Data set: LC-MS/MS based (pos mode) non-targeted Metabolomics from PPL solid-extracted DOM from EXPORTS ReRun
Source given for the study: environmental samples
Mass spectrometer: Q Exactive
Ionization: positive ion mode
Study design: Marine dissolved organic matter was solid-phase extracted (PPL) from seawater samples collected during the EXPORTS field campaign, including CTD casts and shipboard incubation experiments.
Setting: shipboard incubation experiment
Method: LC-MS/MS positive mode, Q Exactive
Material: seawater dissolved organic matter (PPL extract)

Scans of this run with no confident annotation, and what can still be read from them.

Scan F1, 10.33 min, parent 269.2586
(228.2321,100) = C14H30NO+
(227.1433,8)
(225.1634,10)
(225.1276,10)
(213.1270,8)
(211.1469,6)
(183.1170,31)
(181.1009,6)
(171.1171,6)
(119.0857,6) = C9H11+
(109.1015,7) = C8H13+
(95.0858,8) = C7H11+
(93.0702,8) = C7H9+
(83.0862,7) = C6H11+
(81.0704,9) = C6H9+
(80.9479,7)
(69.0704,11) = C5H9+
(57.0706,14) = C4H9+
Call: Tentative composition C16H33N2O+. Another ion of the same compound would help confirm this. (p = 0.82)

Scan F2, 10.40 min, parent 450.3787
(303.3305,9)
(217.7674,33)
(89.9679,4)
(82.0707,4)
(80.9483,7)
(74.0970,100) = C4H12N+
(57.0704,12) = C4H9+
Call: Tentative composition C24H52NO6+. Another ion of the same compound would help confirm this. (p = 0.85)

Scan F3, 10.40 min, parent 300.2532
(300.2542,9) = precursor
(281.9160,4)
(250.2113,5)
(225.0631,7)
(118.0861,12) = C5H12NO2+
(109.1010,5) = C8H13+
(94.9192,4)
(90.0553,38) = C3H8NO2+
(86.0606,100) = C4H8NO+
(71.0858,8) = C5H11+
(57.0704,12) = C4H9+
Call: [M+H]+ of C17H33NO3; a weak lead is Gly-C15:0, CCCCCCCCCCCCCCC(=O)NCC(=O)O or something close to it. (p = 0.61)

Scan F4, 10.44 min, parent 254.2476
(254.2474,60) = precursor
(237.2207,25)
(219.2106,38) = C16H27+
(135.1165,28) = C10H15+
(121.1013,28) = C9H13+
(114.0915,23) = C6H12NO+
(109.1014,22) = C8H13+
(100.0761,27) = C5H10NO+
(97.1015,65) = C7H13+
(97.0653,21) = C6H9O+
(95.0857,32) = C7H11+
(83.0860,100) = C6H11+
(81.0704,35) = C6H9+
(80.9483,36)
(71.0861,33) = C5H11+
(69.0705,85) = C5H9+
(57.0705,59) = C4H9+
(55.0549,29) = C4H7+
Call: Likely formula C16H31NO ([M+H]+, ion C16H32NO+). (p = 0.75)

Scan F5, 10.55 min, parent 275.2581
(232.1458,5)
(107.0707,33) = C4H11O3+
(89.0602,75)
(85.1017,43) = C6H13+
(83.0859,4) = C6H11+
(80.9483,5)
(71.0861,67) = C5H11+
(59.0498,30) = C3H7O+
(57.0706,100) = C4H9+
Call: Likely 2-(2-dodecoxyethoxy)ethanol, CCCCCCCCCCCCOCCOCCO or a close isomer (C16H34O3, [M+H]+). (p = 0.77).
Candidates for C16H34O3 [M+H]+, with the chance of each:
  0.77 2-(2-dodecoxyethoxy)ethanol, CCCCCCCCCCCCOCCOCCO
  0.23 not listed

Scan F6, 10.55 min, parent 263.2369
(263.2365,45) = precursor
(245.2262,23) = C18H29+
(161.1324,11) = C12H17+
(147.1168,13) = C11H15+
(137.1325,11) = C10H17+
(133.1012,16) = C10H13+
(123.1169,25) = C9H15+
(121.1013,17) = C9H13+
(109.1014,54) = C8H13+
(107.0858,15) = C8H11+
(95.0859,95) = C7H11+
(93.0703,20) = C7H9+
(83.0860,15) = C6H11+
(81.0704,100) = C6H9+
(79.0548,13) = C6H7+
(69.0705,17) = C5H9+
(67.0548,77) = C5H7+
(57.0706,14) = C4H9+
Call: Ion formula C18H31O+; adduct and structure open. (p = 1.00)

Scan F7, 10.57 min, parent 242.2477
(242.2477,100) = precursor
(130.1227,2) = C7H16NO+
(102.0919,8) = C5H12NO+
(88.0761,15) = C4H10NO+
(80.9482,2)
(74.0603,4) = C3H8NO+
(71.0862,2) = C5H11+
(69.0703,2) = C5H9+
(57.0706,11) = C4H9+
Call: [M+H]+ of C15H31NO; a weak lead is Pentadecanamide, CCCCCCCCCCCCCCC(N)=O or something close to it. (p = 0.52).
Candidates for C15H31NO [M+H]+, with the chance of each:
  0.29 Pentadecanamide, CCCCCCCCCCCCCCC(N)=O
  0.71 not listed

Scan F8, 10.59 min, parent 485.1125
(485.1126,100) = precursor
(373.8443,3)
(303.3297,7)
(217.0405,33)
(91.8771,3)
(87.0115,3)
(80.9482,8)
(74.0970,12) = C4H12N+
(64.0860,4)
(53.9003,5)
Call: Tentative composition C23H21F3N2NaO3S+. Another ion of the same compound would help confirm this. (p = 0.77)
